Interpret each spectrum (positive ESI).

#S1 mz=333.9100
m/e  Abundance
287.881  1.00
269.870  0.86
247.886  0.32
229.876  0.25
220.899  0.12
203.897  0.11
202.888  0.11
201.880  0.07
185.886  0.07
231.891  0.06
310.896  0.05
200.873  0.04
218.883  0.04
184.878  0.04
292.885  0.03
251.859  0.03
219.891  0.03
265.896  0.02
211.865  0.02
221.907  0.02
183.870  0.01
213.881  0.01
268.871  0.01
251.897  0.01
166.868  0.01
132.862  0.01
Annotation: Likely inorganic or metal-containing ion. Confidence 0.80. It comes off at 0.6 min.

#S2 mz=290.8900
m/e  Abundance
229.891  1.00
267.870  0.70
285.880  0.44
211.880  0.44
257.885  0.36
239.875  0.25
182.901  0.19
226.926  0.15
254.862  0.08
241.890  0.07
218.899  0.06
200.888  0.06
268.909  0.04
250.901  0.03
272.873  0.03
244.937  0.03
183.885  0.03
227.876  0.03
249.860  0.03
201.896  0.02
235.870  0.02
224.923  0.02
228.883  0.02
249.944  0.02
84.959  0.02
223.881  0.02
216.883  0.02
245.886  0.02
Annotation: Likely inorganic or metal-containing ion. Confidence 0.80. It comes off at 0.6 min.

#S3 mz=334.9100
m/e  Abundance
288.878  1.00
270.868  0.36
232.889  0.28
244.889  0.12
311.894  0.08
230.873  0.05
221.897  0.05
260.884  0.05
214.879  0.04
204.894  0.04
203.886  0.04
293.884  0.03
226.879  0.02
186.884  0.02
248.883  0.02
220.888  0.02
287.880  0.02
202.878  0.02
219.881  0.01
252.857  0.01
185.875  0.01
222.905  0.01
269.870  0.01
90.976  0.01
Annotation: Likely inorganic or metal-containing ion. Confidence 0.80. It comes off at 0.6 min.

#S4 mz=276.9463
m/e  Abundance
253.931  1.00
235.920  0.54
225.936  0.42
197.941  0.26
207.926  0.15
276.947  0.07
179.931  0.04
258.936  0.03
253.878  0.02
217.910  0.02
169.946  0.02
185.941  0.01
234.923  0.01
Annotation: Likely inorganic or metal-containing ion. Confidence 0.80. It comes off at 0.6 min.

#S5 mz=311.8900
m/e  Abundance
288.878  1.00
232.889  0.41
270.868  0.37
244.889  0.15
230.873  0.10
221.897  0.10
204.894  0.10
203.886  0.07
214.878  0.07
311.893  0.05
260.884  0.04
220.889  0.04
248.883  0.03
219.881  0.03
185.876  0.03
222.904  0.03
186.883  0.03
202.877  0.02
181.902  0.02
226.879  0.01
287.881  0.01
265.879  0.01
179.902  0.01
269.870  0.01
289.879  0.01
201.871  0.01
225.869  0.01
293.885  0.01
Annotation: Likely inorganic or metal-containing ion. Confidence 0.80. It comes off at 0.6 min.

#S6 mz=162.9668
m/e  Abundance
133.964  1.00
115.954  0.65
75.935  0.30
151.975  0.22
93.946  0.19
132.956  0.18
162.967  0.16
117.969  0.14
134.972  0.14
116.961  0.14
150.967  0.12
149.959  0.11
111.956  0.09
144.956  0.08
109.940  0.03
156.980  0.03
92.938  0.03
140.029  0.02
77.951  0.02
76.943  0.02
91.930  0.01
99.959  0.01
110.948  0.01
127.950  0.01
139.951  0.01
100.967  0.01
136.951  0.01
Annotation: Likely inorganic or metal-containing ion. Confidence 0.80. It comes off at 0.6 min.

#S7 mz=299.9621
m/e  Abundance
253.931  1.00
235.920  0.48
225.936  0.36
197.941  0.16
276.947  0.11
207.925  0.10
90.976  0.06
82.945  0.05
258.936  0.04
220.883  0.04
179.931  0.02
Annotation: Likely inorganic or metal-containing ion. Confidence 0.80. It comes off at 0.6 min.

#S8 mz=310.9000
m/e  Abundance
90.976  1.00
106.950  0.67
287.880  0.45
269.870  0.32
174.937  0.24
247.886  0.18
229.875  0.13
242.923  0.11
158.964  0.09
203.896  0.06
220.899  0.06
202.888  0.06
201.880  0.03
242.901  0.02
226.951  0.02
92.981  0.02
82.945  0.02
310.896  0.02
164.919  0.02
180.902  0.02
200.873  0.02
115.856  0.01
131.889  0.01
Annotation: Likely inorganic or metal-containing ion. Confidence 0.65. It comes off at 0.6 min.

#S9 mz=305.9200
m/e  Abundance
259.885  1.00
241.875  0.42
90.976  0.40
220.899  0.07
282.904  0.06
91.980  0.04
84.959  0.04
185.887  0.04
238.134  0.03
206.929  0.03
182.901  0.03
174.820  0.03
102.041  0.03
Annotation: Likely inorganic or metal-containing ion. Confidence 0.80. It comes off at 0.6 min.

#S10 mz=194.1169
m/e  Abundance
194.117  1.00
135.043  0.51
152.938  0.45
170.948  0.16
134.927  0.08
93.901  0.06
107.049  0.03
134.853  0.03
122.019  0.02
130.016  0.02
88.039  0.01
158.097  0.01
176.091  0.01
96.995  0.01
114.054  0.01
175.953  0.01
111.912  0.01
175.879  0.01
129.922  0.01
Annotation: Ion formula probably C11H16NO2+. It comes off at 0.7 min.

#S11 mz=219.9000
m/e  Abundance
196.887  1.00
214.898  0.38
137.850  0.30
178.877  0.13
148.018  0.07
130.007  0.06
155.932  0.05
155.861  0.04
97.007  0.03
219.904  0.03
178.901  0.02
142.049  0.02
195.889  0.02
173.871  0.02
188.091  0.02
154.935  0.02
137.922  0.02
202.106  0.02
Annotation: Likely inorganic or metal-containing ion. Confidence 0.80. It comes off at 0.7 min.

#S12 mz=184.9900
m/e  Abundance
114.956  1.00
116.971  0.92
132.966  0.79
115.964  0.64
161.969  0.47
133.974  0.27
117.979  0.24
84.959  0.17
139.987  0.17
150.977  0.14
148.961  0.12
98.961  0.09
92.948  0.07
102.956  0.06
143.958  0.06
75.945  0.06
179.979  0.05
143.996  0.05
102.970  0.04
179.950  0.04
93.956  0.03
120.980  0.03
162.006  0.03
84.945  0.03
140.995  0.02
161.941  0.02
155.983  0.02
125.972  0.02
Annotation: Likely inorganic or metal-containing ion. Confidence 0.80. It comes off at 0.7 min.

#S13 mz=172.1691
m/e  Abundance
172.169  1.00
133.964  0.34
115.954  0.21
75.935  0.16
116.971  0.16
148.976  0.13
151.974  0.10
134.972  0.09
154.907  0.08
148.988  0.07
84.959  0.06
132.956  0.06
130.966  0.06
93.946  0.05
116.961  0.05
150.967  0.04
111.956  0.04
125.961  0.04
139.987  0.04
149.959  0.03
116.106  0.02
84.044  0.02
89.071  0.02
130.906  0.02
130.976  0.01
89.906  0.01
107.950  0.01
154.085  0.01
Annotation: Ion formula probably C10H22NO+. This scan alone may not settle the call. Some main peaks are unassigned, so the spectrum may be mixed. It comes off at 0.7 min.

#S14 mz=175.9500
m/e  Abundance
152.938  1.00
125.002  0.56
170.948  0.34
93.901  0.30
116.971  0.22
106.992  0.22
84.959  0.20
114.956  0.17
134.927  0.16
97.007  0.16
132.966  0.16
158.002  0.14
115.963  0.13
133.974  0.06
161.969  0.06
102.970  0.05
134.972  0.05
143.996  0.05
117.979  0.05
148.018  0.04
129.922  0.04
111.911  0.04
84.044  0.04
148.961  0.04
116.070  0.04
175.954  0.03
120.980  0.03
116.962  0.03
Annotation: Likely inorganic or metal-containing ion. Confidence 0.80. It comes off at 0.8 min.

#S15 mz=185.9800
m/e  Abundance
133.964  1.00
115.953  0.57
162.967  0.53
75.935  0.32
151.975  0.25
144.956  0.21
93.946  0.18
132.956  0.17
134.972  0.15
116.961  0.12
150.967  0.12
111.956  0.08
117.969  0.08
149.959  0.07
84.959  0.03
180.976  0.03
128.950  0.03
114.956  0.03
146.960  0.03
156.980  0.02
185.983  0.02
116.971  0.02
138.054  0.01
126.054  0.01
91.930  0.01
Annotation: Likely inorganic or metal-containing ion. Confidence 0.80. It comes off at 0.9 min.

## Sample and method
Source given for the study: environmental samples
Instrument: Q Exactive
Preparation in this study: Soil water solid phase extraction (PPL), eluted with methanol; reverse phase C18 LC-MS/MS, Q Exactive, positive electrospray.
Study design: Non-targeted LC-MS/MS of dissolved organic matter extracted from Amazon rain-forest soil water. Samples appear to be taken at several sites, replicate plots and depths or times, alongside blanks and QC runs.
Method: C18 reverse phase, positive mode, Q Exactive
Extract: solid phase extraction (PPL), methanol
Setting: Amazon rain-forest soil
Material: soil dissolved organic matter
Dataset: Soil DOM
